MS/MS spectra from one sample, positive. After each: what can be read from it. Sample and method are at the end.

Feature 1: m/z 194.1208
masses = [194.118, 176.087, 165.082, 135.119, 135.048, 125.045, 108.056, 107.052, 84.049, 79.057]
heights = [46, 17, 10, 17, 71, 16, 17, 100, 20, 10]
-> Mass differences fit C3H9N to 135.048. Formula candidates: C8H20NO2S+ (51% of fragment height). Retention time: 8.7 min.

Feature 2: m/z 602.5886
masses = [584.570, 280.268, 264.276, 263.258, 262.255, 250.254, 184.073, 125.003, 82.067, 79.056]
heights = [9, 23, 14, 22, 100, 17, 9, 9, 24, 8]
ann = ["", "", "", "", "C18H32N+", "C17H32N+", "", "", "", ""]
-> Probably Cer 40:2;O2, C40H77NO3, as [M+H-H2O]+. Retention time: 7.0 min.

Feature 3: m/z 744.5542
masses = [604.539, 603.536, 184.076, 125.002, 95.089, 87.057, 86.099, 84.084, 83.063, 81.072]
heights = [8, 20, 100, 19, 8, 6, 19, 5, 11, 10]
ann = ["", "C39H71O4+", "", "", "", "", "", "", "", ""]
-> The ion is C41H79NO8P+. This scan alone may not settle the call. Retention time: 7.1 min.

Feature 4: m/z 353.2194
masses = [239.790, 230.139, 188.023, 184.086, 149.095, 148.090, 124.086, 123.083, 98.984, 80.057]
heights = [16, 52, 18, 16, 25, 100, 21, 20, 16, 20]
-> Not annotated. Retention time: 8.9 min.

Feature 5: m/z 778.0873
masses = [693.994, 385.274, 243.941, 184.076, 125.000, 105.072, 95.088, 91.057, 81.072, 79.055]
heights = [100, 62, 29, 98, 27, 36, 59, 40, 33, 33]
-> Low-mass fragments fit 79.055 C6H7+. Retention time: 8.2 min.

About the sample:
Species: Mus musculus
Mass spectrometer: maXis
Sample: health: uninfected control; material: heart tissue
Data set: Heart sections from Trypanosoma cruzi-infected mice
